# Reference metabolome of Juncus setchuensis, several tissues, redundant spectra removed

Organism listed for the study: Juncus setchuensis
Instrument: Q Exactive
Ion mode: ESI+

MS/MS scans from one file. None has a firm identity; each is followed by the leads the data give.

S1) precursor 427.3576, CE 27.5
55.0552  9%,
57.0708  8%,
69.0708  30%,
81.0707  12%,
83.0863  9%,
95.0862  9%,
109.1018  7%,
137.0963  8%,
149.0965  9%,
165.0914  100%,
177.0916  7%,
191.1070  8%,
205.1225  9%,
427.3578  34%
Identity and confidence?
C29H47O2+; most likely C29H46O2 as [M+H]+. No structure assigned. Class: Prenol lipids. (p = 0.84).
Possible structures for C29H46O2 [M+H]+ (probability): CC(C)=CCCC(C)=CCCC(C)CCCC1(C)CCc2c(C)c(O)c(C)c(C)c2O1, p=0.49; other, p=0.51
Peak formulas, by exact mass: 55.0552 C4H7+; 57.0708 C4H9+; 69.0708 C5H9+; 81.0707 C6H9+; 83.0863 C6H11+; 95.0862 C7H11+; 109.1018 C8H13+; 137.0963 C9H13O+; 149.0965 C10H13O+; 165.0914 C10H13O2+; 177.0916 C11H13O2+; 191.1070 C12H15O2+; 205.1225 C13H17O2+; 427.3578 C29H47O2+ (precursor)

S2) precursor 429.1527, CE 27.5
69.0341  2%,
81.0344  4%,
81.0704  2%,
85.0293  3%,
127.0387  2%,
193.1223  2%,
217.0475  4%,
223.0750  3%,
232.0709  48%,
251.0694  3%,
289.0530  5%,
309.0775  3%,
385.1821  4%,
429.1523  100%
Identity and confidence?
Best ion formula, uncertain: C21H26NaO8+. (p = 0.86).
Peak formulas, by exact mass: 69.0341 C4H5O+; 81.0344 C5H5O+; 81.0704 C6H9+; 85.0293 C4H5O2+; 127.0387 C6H7O3+; 193.1223 C12H17O2+; 217.0475 C10H10NaO4+; 223.0750 C15H11O2+; 232.0709 C11H13NaO4+•; 251.0694 C14H12NaO3+ (C7H14O5 lost); 429.1523 C21H26NaO8+ (precursor)

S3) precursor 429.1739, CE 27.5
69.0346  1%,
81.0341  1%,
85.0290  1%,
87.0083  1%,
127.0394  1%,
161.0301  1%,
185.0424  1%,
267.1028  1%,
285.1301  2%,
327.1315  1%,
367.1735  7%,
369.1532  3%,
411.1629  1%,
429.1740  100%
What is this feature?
Losses from the precursor: C2H4O2 to 369.1532. By mass alone: 127.0394 C6H7O3+, 87.0083 C3H3O3+, 85.0290 C4H5O2+, 81.0341 C5H5O+.

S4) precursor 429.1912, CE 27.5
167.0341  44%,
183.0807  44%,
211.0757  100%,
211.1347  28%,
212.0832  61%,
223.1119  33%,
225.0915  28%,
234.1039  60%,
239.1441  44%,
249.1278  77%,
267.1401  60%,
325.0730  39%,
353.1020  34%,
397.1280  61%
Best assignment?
Losses from the precursor: C6H12O6 to 249.1278.

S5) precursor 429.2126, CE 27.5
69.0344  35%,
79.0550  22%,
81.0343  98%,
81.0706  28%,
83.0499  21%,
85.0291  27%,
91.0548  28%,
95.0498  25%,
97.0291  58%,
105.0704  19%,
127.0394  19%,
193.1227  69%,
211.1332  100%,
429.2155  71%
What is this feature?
By mass alone: 127.0394 C6H7O3+, 105.0704 C8H9+, 97.0291 C5H5O2+, 95.0498 C6H7O+, 91.0548 C7H7+, 85.0291 C4H5O2+. Often a marker: 91.0548 (benzyl or tropylium); isomers are possible.

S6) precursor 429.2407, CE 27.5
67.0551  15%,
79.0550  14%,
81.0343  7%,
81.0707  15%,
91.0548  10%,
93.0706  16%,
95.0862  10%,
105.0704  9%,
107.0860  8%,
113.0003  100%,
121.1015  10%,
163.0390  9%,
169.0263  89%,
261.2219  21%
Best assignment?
Ranked ion formulas (unconfirmed): C22H38O6P+ (score 0.59, explains 78%). The first would be C22H37O6P as [M+H]+. Under C22H38O6P+: fragments: 261.2219 C18H29O+, 169.0263 C4H10O5P+, 163.0390 C9H7O3+, 121.1015 C9H13+, 113.0003 CH6O4P+, 107.0860 C8H11+, 105.0704 C8H9+, 95.0862 C7H11+, 93.0706 C7H9+, 91.0548 C7H7+, 81.0707 C6H9+, 81.0343 C5H5O+, 79.0550 C6H7+, 67.0551 C5H7+.

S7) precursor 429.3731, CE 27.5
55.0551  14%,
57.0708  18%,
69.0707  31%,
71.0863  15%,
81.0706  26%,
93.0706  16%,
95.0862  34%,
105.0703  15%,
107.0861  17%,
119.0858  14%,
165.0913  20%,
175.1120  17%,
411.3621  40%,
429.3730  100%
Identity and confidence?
C29H49O2+; most likely C29H48O2 as [M+H]+. No structure assigned. Class: Steroids and steroid derivatives. (p = 0.76).
Possible structures for C29H48O2 [M+H]+ (probability): Stigmastane-3,6-dione, CCC(CCC(C)C1CCC2C3CC(=O)C4CC(=O)CCC4(C)C3CCC12C)C(C)C, p=0.10; CCC(CCC(C)C1CCC2C3C(=O)C=C4CC(O)CCC4(C)C3CCC12C)C(C)C, p=0.08; other, p=0.82
Peak formulas, by exact mass: 55.0551 C4H7+; 57.0708 C4H9+; 69.0707 C5H9+; 71.0863 C5H11+; 81.0706 C6H9+; 93.0706 C7H9+; 95.0862 C7H11+; 105.0703 C8H9+; 107.0861 C8H11+; 119.0858 C9H11+; 165.0913 C10H13O2+; 175.1120 C12H15O+; 411.3621 C29H47O+ (H2O lost); 429.3730 C29H49O2+ (precursor)

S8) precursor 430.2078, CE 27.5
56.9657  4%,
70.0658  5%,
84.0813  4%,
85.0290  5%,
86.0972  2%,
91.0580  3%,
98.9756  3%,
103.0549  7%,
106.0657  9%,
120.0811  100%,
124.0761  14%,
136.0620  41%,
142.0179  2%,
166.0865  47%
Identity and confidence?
By mass alone: 136.0620 C5H6N5+, 124.0761 C7H10NO+, 120.0811 C8H10N+, 106.0657 C7H8N+, 103.0549 C8H7+, 85.0290 C4H5O2+. Often a marker: 136.0620 (protonated adenine), 120.0811 (phenylalanine immonium); isomers are possible.

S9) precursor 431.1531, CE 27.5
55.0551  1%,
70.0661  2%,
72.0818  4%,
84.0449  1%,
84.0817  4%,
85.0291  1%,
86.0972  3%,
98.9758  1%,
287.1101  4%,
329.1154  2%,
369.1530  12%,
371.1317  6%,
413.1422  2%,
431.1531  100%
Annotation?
Losses from the precursor: H2O to 413.1422, C2H4O2 to 371.1317. By mass alone: 85.0291 C4H5O2+, 84.0449 C4H6NO+.

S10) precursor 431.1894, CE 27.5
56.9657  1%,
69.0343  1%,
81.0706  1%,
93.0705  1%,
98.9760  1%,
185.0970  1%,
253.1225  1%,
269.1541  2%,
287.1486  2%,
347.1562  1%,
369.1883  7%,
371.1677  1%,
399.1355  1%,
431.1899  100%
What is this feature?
Losses from the precursor: C2H4O2 to 371.1677. By mass alone: 93.0705 C7H9+.

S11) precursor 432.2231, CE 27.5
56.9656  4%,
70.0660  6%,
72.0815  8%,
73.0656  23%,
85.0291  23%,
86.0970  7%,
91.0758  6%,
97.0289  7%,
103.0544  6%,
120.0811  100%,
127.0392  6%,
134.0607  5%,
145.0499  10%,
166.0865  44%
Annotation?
Ranked ion formulas (unconfirmed): C20H34NO9+ (score 0.77, explains 72%). Under C20H34NO9+: peaks explained: 166.0865 C9H12NO2+, 145.0499 C6H9O4+, 127.0392 C6H7O3+, 103.0544 C8H7+, 97.0289 C5H5O2+, 91.0758 C4H11O2+, 85.0291 C4H5O2+, 73.0656 C4H9O+.

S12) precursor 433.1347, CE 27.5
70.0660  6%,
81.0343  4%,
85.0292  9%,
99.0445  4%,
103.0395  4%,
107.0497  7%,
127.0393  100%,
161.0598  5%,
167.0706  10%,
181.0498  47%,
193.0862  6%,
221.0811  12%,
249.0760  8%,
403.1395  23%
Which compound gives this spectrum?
Tentatively Licoagroside B, Cc1occc(=O)c1OC1OC(COC(=O)CC(C)(O)CC(=O)O)C(O)C(O)C1O or a related isomer (C18H24O12, [M+H]+). (p = 0.57).
Possible structures for C18H24O12 [M+H]+ (probability): Licoagroside B, Cc1occc(=O)c1OC1OC(COC(=O)CC(C)(O)CC(=O)O)C(O)C(O)C1O, p=0.16; other, p=0.84
Peak formulas, by exact mass: 81.0343 C5H5O+; 85.0292 C4H5O2+; 99.0445 C5H7O2+; 103.0395 C4H7O3+; 107.0497 C7H7O+; 127.0393 C6H7O3+; 161.0598 C10H9O2+; 167.0706 C9H11O3+; 181.0498 C9H9O4+; 193.0862 C11H13O3+; 221.0811 C12H13O4+; 249.0760 C13H13O5+ (C5H12O7 lost)

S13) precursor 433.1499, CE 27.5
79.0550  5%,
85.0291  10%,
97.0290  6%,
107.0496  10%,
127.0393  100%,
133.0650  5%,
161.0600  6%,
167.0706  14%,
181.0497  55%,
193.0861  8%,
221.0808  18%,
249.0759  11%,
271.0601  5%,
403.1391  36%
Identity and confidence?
C22H25O9+; most likely C22H24O9 as [M+H]+. No structure assigned. (p = 0.77).
Possible structures (probability): COc1cc(C2OC(=O)C3C(c4cc(OC)c(O)c(OC)c4)OCC23)cc(OC)c1O as [M+H]+ (in silico), p=0.08; COc1cc(C2OC(O)C3C(c4cc(OC)c(O)c(OC)c4)OC(O)C23)cc(OC)c1O as [M+H-H2O]+, p=0.05; other, p=0.87
Peak formulas, by exact mass: 79.0550 C6H7+; 85.0291 C4H5O2+; 97.0290 C5H5O2+; 107.0496 C7H7O+; 127.0393 C6H7O3+; 133.0650 C9H9O+; 161.0600 C10H9O2+; 167.0706 C9H11O3+; 181.0497 C9H9O4+; 193.0861 C11H13O3+; 221.0808 C12H13O4+; 249.0759 C13H13O5+ (C9H12O4 lost); 271.0601 C15H11O5+ (C7H14O4 lost); 403.1391 C21H23O8+ (CH2O lost)

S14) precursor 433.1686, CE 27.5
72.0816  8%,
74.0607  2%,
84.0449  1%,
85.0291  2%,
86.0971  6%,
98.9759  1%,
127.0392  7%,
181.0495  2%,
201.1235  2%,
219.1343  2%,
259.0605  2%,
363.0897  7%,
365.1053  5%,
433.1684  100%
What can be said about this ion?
Losses from the precursor: C5H8 to 365.1053. By mass alone: 127.0392 C6H7O3+, 86.0971 C5H12N+, 85.0291 C4H5O2+, 84.0449 C4H6NO+. Often a marker: 86.0971 (leucine or isoleucine immonium), 84.0449 (glutamate or glutamine fragment); isomers are possible.

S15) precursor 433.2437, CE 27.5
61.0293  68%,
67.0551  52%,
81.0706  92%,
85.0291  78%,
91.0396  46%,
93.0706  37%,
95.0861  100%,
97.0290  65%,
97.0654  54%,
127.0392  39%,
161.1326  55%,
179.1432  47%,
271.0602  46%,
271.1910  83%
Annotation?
Best ion formula, uncertain: C21H37O9+. (p = 0.63).
Peak formulas, by exact mass: 61.0293 C2H5O2+; 67.0551 C5H7+; 81.0706 C6H9+; 85.0291 C4H5O2+; 91.0396 C3H7O3+; 93.0706 C7H9+; 95.0861 C7H11+; 97.0290 C5H5O2+; 97.0654 C6H9O+; 127.0392 C6H7O3+; 161.1326 C12H17+; 179.1432 C12H19O+; 271.1910 C15H27O4+ (C6H10O5 lost)
